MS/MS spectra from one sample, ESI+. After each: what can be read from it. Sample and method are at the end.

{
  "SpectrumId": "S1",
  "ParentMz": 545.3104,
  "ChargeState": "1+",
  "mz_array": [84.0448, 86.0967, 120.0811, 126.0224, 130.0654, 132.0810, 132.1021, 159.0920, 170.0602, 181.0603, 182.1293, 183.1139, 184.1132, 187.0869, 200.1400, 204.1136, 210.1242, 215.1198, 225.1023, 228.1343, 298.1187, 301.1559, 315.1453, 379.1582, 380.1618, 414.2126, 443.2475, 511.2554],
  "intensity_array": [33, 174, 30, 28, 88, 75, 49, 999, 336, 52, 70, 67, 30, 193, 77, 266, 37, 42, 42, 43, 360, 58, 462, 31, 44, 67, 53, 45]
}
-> Likely formula C27H40N6O6 ([M+H]+, ion C27H41N6O6+). Confidence 0.87. Eluted at 2.4 min.
Peak assignments: 414.2126 C21H28N5O4+ (loss of C6H13NO2); 315.1453 C16H19N4O3+; 301.1559 C17H21N2O3+; 298.1187 C16H16N3O3+; 228.1343 C10H18N3O3+; 225.1023 C14H13N2O+; 204.1136 C11H14N3O+; 200.1400 C9H18N3O2+; 187.0869 C11H11N2O+; 183.1139 C9H15N2O2+; 182.1293 C9H16N3O+; 181.0603 C8H9N2O3+; 170.0602 C11H8NO+; 159.0920 C10H11N2+; 132.1021 C6H14NO2+; 132.0810 C9H10N+; 130.0654 C9H8N+; 86.0967 C5H12N+
Candidates for C27H40N6O6 [M+H]+, with the chance of each: CC(C)CC(NC(=O)C(NC(=O)C(CCC(N)=O)NC(=O)C(N)Cc1c[nH]c2ccccc12)C(C)C)C(=O)O (in silico) 0.12; CCC(C)C(NC(=O)C(NC(=O)C(CCC(N)=O)NC(=O)C(N)Cc1c[nH]c2ccccc12)C(C)C)C(=O)O (in silico) 0.07; not listed 0.81

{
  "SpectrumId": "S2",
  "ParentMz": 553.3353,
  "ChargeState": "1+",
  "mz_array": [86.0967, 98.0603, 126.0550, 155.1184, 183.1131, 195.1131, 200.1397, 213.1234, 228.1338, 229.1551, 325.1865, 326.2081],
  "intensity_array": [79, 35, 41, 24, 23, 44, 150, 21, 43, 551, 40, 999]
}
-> Tentatively CCC(C)C(NC(=O)C(N)CC(N)=O)C(=O)N1CCCC1C(=O)N1CCCC1C(=O)NC(CC(C)C)C(=O)O or a related isomer (C26H44N6O7, [M+H]+). Likely class: Polypeptides. Confidence 0.53. Eluted at 2.3 min.
Peak assignments: 326.2081 C16H28N3O4+; 229.1551 C11H21N2O3+; 228.1338 C10H18N3O3+; 200.1397 C9H18N3O2+; 195.1131 C10H15N2O2+; 126.0550 C6H8NO2+; 86.0967 C5H12N+
Candidates for C26H44N6O7 [M+H]+, with the chance of each: CCC(C)C(NC(=O)C(N)CC(N)=O)C(=O)N1CCCC1C(=O)N1CCCC1C(=O)NC(CC(C)C)C(=O)O 0.30; CCC(C)C(NC(=O)C1CCCN1C(=O)C1CCCN1C(=O)C(NC(=O)C(N)CC(N)=O)C(C)CC)C(=O)O (in silico) 0.10; not listed 0.60

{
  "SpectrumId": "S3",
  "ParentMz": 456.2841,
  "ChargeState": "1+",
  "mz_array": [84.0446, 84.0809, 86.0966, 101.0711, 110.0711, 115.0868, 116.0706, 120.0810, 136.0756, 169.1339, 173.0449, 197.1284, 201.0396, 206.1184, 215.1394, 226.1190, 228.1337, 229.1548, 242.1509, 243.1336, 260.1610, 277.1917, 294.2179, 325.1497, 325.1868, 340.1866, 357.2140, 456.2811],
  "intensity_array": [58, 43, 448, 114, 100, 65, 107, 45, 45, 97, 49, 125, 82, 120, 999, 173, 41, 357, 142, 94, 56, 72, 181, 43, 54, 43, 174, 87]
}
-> Best ion formula, uncertain: C21H38N5O6+. This spectrum alone may not be enough to confirm it. Confidence 0.58. Eluted at 2.1 min.
Peak assignments: 456.2811 C21H38N5O6+ (precursor); 357.2140 C16H29N4O5+ (loss of C5H9NO); 340.1866 C16H26N3O5+ (loss of C5H12N2O); 325.1868 C15H25N4O4+ (loss of C6H13NO2); 325.1497 C14H21N4O5+ (loss of C7H17NO); 294.2179 C16H28N3O2+ (loss of C5H10N2O4); 277.1917 C16H25N2O2+ (loss of C5H13N3O4); 260.1610 C11H22N3O4+ (loss of C10H16N2O2); 243.1336 C11H19N2O4+; 242.1509 C11H20N3O3+; 229.1548 C11H21N2O3+; 228.1337 C10H18N3O3+; 226.1190 C10H16N3O3+; 215.1394 C10H19N2O3+; 206.1184 C12H16NO2+; 201.0396 C8H9O6+; 197.1284 C10H17N2O2+; 173.0449 C7H9O5+; 169.1339 C9H17N2O+; 136.0756 C8H10NO+; 120.0810 C8H10N+; 116.0706 C5H10NO2+; 115.0868 C5H11N2O+; 110.0711 C5H8N3+; 101.0711 C4H9N2O+; 86.0966 C5H12N+; 84.0809 C5H10N+; 84.0446 C4H6NO+

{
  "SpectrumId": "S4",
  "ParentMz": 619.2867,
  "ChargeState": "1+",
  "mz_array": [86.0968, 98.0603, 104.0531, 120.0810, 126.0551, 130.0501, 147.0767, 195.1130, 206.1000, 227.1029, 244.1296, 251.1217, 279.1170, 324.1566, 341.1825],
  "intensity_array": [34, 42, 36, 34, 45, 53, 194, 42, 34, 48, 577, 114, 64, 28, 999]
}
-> By mass alone: 147.0767 C5H11N2O3+, 130.0501 C5H8NO3+. Formula: undetermined. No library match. Eluted at 2.2 min.

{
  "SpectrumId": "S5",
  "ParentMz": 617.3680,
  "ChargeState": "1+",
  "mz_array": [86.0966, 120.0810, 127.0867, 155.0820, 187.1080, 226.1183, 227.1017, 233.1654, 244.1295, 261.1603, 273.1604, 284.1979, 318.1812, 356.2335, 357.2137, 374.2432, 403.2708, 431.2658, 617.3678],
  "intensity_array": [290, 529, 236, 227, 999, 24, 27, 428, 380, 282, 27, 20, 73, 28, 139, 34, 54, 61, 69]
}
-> Best ion formula, uncertain: C31H49N6O7+. This scan alone may not settle the call. Confidence 0.66. Eluted at 2.5 min.
Peak assignments: 617.3678 C31H49N6O7+ (precursor); 431.2658 C23H35N4O4+ (loss of C8H14N2O3); 357.2137 C16H29N4O5+; 318.1812 C17H24N3O3+; 261.1603 C15H21N2O2+; 244.1295 C10H18N3O4+; 233.1654 C14H21N2O+; 187.1080 C8H15N2O3+; 155.0820 C7H11N2O2+; 127.0867 C6H11N2O+; 120.0810 C8H10N+; 86.0966 C5H12N+

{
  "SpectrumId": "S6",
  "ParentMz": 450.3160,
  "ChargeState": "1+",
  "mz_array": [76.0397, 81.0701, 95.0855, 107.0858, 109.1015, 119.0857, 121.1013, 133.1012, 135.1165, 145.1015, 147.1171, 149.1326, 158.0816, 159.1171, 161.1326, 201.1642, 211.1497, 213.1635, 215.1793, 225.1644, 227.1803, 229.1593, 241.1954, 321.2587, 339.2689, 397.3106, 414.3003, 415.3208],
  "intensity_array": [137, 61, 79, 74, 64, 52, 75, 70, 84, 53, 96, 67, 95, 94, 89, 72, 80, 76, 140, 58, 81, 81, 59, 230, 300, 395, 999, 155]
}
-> By mass alone: 161.1326 C12H17+, 159.1171 C12H15+, 158.0816 C7H12NO3+, 149.1326 C11H17+, 147.1171 C11H15+, 145.1015 C11H13+, 135.1165 C10H15+, 133.1012 C10H13+, 121.1013 C9H13+, 119.0857 C9H11+, 109.1015 C8H13+, 107.0858 C8H11+, 95.0855 C7H11+, 81.0701 C6H9+, 76.0397 C2H6NO2+. Formula: undetermined. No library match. Eluted at 4.6 min.

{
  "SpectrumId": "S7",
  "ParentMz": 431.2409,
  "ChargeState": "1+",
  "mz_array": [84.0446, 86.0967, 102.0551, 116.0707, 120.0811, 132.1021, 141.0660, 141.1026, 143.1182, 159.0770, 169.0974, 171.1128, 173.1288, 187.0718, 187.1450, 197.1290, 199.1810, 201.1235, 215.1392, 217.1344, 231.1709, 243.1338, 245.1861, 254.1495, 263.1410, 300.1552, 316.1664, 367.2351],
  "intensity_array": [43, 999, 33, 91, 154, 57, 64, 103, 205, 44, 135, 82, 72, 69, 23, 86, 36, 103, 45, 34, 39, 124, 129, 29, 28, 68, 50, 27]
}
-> By mass alone: 173.1288 C8H17N2O2+, 169.0974 C8H13N2O2+, 143.1182 C7H15N2O+, 141.1026 C7H13N2O+, 141.0660 C6H9N2O2+, 132.1021 C6H14NO2+, 120.0811 C8H10N+, 116.0707 C5H10NO2+, 86.0967 C5H12N+. Possible markers: 120.0811 (phenylalanine immonium), 86.0967 (leucine or isoleucine immonium). Ranked ion formulas (unconfirmed): C21H31N6O4+ 0.17. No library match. Eluted at 2.2 min.

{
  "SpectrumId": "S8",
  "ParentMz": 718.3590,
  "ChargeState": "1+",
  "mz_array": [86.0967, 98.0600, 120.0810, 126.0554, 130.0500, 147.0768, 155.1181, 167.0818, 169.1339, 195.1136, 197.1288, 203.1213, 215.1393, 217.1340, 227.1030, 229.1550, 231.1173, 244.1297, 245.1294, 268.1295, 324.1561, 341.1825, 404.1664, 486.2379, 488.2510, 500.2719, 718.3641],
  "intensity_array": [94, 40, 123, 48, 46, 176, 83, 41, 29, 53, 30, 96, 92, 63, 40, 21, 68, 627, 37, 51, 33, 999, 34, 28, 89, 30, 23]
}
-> Tentatively CSCCC(NC(=O)C(N)C(C)C)C(=O)NC(Cc1ccccc1)C(=O)N1CCCC1C(=O)N1CCCC1C(=O)NC(CCC(N)=O)C(=O)O or a related isomer (C34H51N7O8S, [M+H]+). Likely class: Polypeptides. Confidence 0.55. Eluted at 2.2 min.
Peak assignments: 718.3641 C34H52N7O8S+ (precursor); 341.1825 C15H25N4O5+; 268.1295 C12H18N3O4+; 244.1297 C10H18N3O4+; 227.1030 C10H15N2O4+; 217.1340 C13H17N2O+; 215.1393 C10H19N2O3+; 203.1213 C9H19N2OS+; 195.1136 C10H15N2O2+; 167.0818 C8H11N2O2+; 155.1181 C8H15N2O+; 147.0768 C5H11N2O3+; 130.0500 C5H8NO3+; 126.0554 C6H8NO2+; 120.0810 C8H10N+; 86.0967 C5H12N+
Candidates for C34H51N7O8S [M+H]+, with the chance of each: CSCCC(NC(=O)C(N)C(C)C)C(=O)NC(Cc1ccccc1)C(=O)N1CCCC1C(=O)N1CCCC1C(=O)NC(CCC(N)=O)C(=O)O 0.55; not listed 0.45

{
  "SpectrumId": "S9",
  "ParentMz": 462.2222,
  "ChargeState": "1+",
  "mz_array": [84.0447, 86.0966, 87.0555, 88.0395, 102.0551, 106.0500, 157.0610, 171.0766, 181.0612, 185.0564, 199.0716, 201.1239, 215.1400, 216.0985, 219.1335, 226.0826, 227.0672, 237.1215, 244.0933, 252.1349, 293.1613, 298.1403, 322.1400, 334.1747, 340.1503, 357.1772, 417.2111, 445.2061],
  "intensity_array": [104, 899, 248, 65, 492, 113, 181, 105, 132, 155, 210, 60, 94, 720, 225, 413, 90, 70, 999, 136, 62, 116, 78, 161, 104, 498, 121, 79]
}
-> Best ion formula, uncertain: C18H32N5O9+. This scan alone may not settle the call. Confidence 0.68. Eluted at 0.9 min.
Peak assignments: 357.1772 C15H25N4O6+ (loss of C3H7NO3); 340.1503 C15H22N3O6+ (loss of C3H10N2O3); 322.1400 C15H20N3O5+ (loss of C3H12N2O4); 298.1403 C13H20N3O5+ (loss of C5H12N2O4); 293.1613 C14H21N4O3+ (loss of C4H11NO6); 252.1349 C12H18N3O3+; 244.0933 C9H14N3O5+; 227.0672 C9H11N2O5+; 226.0826 C9H12N3O4+; 219.1335 C9H19N2O4+; 216.0985 C8H14N3O4+; 215.1400 C10H19N2O3+; 201.1239 C9H17N2O3+; 199.0716 C8H11N2O4+; 185.0564 C7H9N2O4+; 181.0612 C8H9N2O3+; 171.0766 C7H11N2O3+; 157.0610 C6H9N2O3+; 106.0500 C3H8NO3+; 102.0551 C4H8NO2+; 88.0395 C3H6NO2+; 87.0555 C3H7N2O+; 86.0966 C5H12N+; 84.0447 C4H6NO+

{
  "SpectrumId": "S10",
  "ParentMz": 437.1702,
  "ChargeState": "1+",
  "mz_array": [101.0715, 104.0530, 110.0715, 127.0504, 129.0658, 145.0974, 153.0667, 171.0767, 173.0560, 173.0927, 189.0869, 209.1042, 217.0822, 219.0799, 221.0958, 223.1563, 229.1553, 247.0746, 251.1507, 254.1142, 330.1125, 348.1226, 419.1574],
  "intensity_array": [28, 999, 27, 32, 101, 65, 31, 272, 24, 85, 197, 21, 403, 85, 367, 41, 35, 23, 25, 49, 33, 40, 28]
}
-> Likely formula C16H28N4O8S ([M+H]+, ion C16H29N4O8S+). Confidence 0.81. Eluted at 0.9 min.
Peak assignments: 348.1226 C13H22N3O6S+ (loss of C3H7NO2); 254.1142 C11H16N3O4+ (loss of C5H13NO4S); 223.1563 C11H19N4O+; 217.0822 C8H13N2O5+; 189.0869 C7H13N2O4+; 173.0927 C7H13N2O3+; 171.0767 C7H11N2O3+; 145.0974 C6H13N2O2+; 129.0658 C5H9N2O2+; 104.0530 C4H10NS+
Candidates for C16H28N4O8S [M+H]+, with the chance of each: CSCCC(NC(=O)C(CCC(=O)O)NC(=O)C(N)CO)C(=O)NC(C)C(=O)O (in silico) 0.09; CSCCC(NC(=O)C(CC(=O)O)NC(=O)C(N)C(C)O)C(=O)NC(C)C(=O)O (in silico) 0.04; not listed 0.87

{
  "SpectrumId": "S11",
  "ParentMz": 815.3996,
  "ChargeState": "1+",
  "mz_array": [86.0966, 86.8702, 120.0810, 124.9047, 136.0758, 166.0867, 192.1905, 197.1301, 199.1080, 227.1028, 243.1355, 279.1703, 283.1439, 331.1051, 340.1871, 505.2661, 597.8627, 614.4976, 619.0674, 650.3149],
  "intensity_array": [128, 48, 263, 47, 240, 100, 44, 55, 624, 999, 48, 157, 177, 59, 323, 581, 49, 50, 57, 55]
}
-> Tentatively CC(C)CC(NC(=O)C(CCC(=O)O)NC(=O)C1CCCN1C(=O)C(Cc1ccc(O)cc1)NC(=O)C(N)Cc1ccccc1)C(=O)NC(Cc1ccccc1)C(=O)O or a related isomer (C43H54N6O10, [M+H]+). Confidence 0.51. Eluted at 2.9 min.
Peak assignments: 505.2661 C25H37N4O7+; 340.1871 C16H26N3O5+; 331.1051 C15H15N4O5+; 283.1439 C17H19N2O2+; 279.1703 C15H23N2O3+; 243.1355 C12H15N6+; 227.1028 C10H15N2O4+; 199.1080 C9H15N2O3+; 166.0867 C9H12NO2+; 136.0758 C8H10NO+; 120.0810 C8H10N+; 86.0966 C5H12N+
Candidates for C43H54N6O10 [M+H]+, with the chance of each: CC(C)CC(NC(=O)C(CCC(=O)O)NC(=O)C1CCCN1C(=O)C(Cc1ccc(O)cc1)NC(=O)C(N)Cc1ccccc1)C(=O)NC(Cc1ccccc1)C(=O)O 0.36; not listed 0.64

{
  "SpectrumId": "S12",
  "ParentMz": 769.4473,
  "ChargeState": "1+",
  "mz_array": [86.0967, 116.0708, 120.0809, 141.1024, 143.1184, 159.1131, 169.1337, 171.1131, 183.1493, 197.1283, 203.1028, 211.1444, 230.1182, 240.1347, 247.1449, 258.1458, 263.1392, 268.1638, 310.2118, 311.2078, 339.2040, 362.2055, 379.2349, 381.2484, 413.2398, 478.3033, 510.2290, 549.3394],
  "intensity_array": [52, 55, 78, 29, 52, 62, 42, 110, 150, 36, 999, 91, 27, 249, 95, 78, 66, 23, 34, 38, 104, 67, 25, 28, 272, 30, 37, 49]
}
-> By mass alone: 171.1131 C8H15N2O2+, 159.1131 C7H15N2O2+, 143.1184 C7H15N2O+, 120.0809 C8H10N+, 116.0708 C5H10NO2+, 86.0967 C5H12N+. Formula: undetermined. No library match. Eluted at 2.2 min.

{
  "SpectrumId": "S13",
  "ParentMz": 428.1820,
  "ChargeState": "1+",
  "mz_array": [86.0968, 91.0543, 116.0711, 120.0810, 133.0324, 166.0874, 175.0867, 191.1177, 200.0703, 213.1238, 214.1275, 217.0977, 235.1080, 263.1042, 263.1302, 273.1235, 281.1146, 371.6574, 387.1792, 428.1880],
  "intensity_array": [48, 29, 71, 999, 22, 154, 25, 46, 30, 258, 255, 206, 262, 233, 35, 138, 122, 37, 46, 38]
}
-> Tentatively Phe-Asp-Phe, NC(Cc1ccccc1)C(=O)NC(CC(=O)O)C(=O)NC(Cc1ccccc1)C(=O)O or a related isomer (C22H25N3O6, [M+H]+). Confidence 0.64. Eluted at 2.4 min.
Peak assignments: 281.1146 C13H17N2O5+ (loss of C9H9NO); 273.1235 C15H17N2O3+ (loss of C7H9NO3); 235.1080 C12H15N2O3+ (loss of C10H11NO3); 217.0977 C12H13N2O2+; 213.1238 C10H17N2O3+; 191.1177 C11H15N2O+; 166.0874 C9H12NO2+; 120.0810 C8H10N+; 116.0711 C5H10NO2+; 86.0968 C5H12N+
Candidates for C22H25N3O6 [M+H]+, with the chance of each: Phe-Asp-Phe, NC(Cc1ccccc1)C(=O)NC(CC(=O)O)C(=O)NC(Cc1ccccc1)C(=O)O 0.64; not listed 0.36

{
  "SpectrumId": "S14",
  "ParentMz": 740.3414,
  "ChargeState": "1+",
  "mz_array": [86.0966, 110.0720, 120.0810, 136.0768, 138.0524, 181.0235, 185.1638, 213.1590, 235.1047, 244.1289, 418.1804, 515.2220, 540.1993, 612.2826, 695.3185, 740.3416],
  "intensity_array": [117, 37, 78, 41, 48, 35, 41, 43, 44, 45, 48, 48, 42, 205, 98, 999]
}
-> Tentatively CSCCC(NC(=O)C(N)C(C)C)C(=O)NC(Cc1ccccc1)C(=O)N1CCCC1C(=O)N1CCCC1C(=O)NC(CCC(N)=O)C(=O)O or a related isomer (C34H51N7O8S, [M+Na]+). Likely class: Polypeptides. This ion alone may not settle the call. Confidence 0.52. Eluted at 2.3 min.
Peak assignments: 740.3416 C34H51N7NaO8S+ (precursor); 695.3185 C33H48N6NaO7S+ (loss of CH3NO); 540.1993 C23H31N7NaO5S+; 136.0768 C8H10NO+; 120.0810 C8H10N+; 110.0720 C5H8N3+; 86.0966 C5H12N+

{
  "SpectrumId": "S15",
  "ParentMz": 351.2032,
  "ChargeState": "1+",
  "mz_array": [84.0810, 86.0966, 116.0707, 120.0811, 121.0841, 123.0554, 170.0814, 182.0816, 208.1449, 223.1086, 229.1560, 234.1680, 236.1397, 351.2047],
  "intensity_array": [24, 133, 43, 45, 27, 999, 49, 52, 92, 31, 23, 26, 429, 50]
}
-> Likely formula C17H26N4O4 ([M+H]+, ion C17H27N4O4+). Likely class: Carboxylic acids and derivatives. Confidence 0.79. Eluted at 2.1 min.
Peak assignments: 351.2047 C17H27N4O4+ (precursor); 236.1397 C12H18N3O2+ (loss of C5H9NO2); 208.1449 C11H18N3O+ (loss of C6H9NO3); 182.0816 C9H12NO3+ (loss of C8H15N3O); 170.0814 C8H12NO3+ (loss of C9H15N3O); 123.0554 C6H7N2O+; 120.0811 C8H10N+; 116.0707 C5H10NO2+; 86.0966 C5H12N+

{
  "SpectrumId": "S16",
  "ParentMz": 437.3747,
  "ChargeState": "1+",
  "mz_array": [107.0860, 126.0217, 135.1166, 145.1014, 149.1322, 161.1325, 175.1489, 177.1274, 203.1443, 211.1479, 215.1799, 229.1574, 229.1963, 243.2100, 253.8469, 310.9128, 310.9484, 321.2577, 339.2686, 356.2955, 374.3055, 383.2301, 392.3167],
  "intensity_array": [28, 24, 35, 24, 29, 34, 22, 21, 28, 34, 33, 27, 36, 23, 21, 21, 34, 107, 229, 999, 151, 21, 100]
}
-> Likely CC(CCC(=O)N(C)C)C1CCC2C3CCC4CC(O)CCC4(C)C3CC(O)C12C or a close isomer (C26H45NO3, [M+NH4]+). Likely class: Steroids and steroid derivatives. Confidence 0.77. Eluted at 4.7 min.
Peak assignments: 392.3167 C24H42NO3+ (loss of C2H7N); 374.3055 C24H40NO2+ (loss of C2H9NO); 356.2955 C24H38NO+ (loss of C2H11NO2)
Candidates for C26H45NO3 [M+NH4]+, with the chance of each: CC(CCC(=O)N(C)C)C1CCC2C3CCC4CC(O)CCC4(C)C3CC(O)C12C 0.35; not listed 0.65

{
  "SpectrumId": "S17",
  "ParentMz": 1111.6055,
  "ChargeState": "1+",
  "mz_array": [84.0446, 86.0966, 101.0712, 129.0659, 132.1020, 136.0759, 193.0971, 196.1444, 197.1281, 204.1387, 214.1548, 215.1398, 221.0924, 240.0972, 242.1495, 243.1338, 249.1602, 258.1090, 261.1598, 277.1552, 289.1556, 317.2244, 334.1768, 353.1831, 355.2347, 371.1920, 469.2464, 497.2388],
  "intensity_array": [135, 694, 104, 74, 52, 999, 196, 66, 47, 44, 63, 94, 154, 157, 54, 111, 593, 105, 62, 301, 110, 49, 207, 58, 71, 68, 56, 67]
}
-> Best ion formula, uncertain: C54H83N10O15+. Likely class: Carboxylic acids and derivatives. Confidence 0.68. Eluted at 3.1 min.
Peak assignments: 289.1556 C16H21N2O3+; 277.1552 C15H21N2O3+; 261.1598 C15H21N2O2+; 258.1090 C10H16N3O5+; 249.1602 C14H21N2O2+; 243.1338 C11H19N2O4+; 242.1495 C11H20N3O3+; 221.0924 C11H13N2O3+; 215.1398 C10H19N2O3+; 214.1548 C10H20N3O2+; 204.1387 C13H18NO+; 197.1281 C10H17N2O2+; 196.1444 C10H18N3O+; 193.0971 C10H13N2O2+; 136.0759 C8H10NO+; 132.1020 C6H14NO2+; 129.0659 C5H9N2O2+; 101.0712 C4H9N2O+; 86.0966 C5H12N+; 84.0446 C4H6NO+

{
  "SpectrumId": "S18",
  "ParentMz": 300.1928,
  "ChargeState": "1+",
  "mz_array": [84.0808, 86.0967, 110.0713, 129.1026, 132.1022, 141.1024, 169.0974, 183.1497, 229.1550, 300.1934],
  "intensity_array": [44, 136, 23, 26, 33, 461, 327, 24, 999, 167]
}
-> Tentatively Ala-Pro-Ile, CCC(C)C(NC(=O)C1CCCN1C(=O)C(C)N)C(=O)O or a related isomer (C14H25N3O4, [M+H]+). Confidence 0.52. Eluted at 2.0 min.
Peak assignments: 300.1934 C14H26N3O4+ (precursor); 229.1550 C11H21N2O3+ (loss of C3H5NO); 169.0974 C8H13N2O2+ (loss of C6H13NO2); 141.1024 C7H13N2O+ (loss of C7H13NO3); 86.0967 C5H12N+; 84.0808 C5H10N+
Candidates for C14H25N3O4 [M+H]+, with the chance of each: Ala-Pro-Ile, CCC(C)C(NC(=O)C1CCCN1C(=O)C(C)N)C(=O)O 0.39; Ala-Pro-Leu, CC(C)CC(NC(=O)C1CCCN1C(=O)C(C)N)C(=O)O 0.18; not listed 0.43

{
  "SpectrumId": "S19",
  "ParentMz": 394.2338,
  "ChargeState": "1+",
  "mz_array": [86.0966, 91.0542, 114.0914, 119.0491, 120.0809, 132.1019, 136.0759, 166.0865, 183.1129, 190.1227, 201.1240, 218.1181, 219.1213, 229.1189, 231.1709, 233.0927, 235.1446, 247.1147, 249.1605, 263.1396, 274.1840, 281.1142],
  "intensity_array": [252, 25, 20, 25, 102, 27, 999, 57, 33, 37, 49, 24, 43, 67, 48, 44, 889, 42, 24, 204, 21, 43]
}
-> Tentatively Tyr-Leu-Val, CC(C)CC(NC(=O)C(N)Cc1ccc(O)cc1)C(=O)NC(C(=O)O)C(C)C or a related isomer (C20H31N3O5, [M+H]+). Likely class: Carboxylic acids and derivatives. Confidence 0.52. Eluted at 2.2 min.
Peak assignments: 281.1142 C13H17N2O5+ (loss of C7H15N); 263.1396 C14H19N2O3+ (loss of C6H13NO2); 235.1446 C13H19N2O2+ (loss of C7H13NO3); 233.0927 C12H13N2O3+ (loss of C8H19NO2); 231.1709 C11H23N2O3+ (loss of C9H9NO2); 229.1189 C10H17N2O4+ (loss of C10H15NO); 201.1240 C9H17N2O3+ (loss of C11H15NO2); 166.0865 C9H12NO2+; 136.0759 C8H10NO+; 120.0809 C8H10N+; 86.0966 C5H12N+
Candidates for C20H31N3O5 [M+H]+, with the chance of each: Tyr-Leu-Val, CC(C)CC(NC(=O)C(N)Cc1ccc(O)cc1)C(=O)NC(C(=O)O)C(C)C 0.35; Tyr-Ile-Val, CCC(C)C(NC(=O)C(N)Cc1ccc(O)cc1)C(=O)NC(C(=O)O)C(C)C 0.05; Tyr-Val-Leu, CC(C)CC(NC(=O)C(NC(=O)C(N)Cc1ccc(O)cc1)C(C)C)C(=O)O 0.04; not listed 0.56

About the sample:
Organism or sample type: Mus musculus
Instrument: Q Exactive
Sample metadata: material: feces
Dataset: IHCair BSH mouse fecal QE
Keywords: mouse, fecal, hypoxia, bile salt hydrolase, bile
Accession: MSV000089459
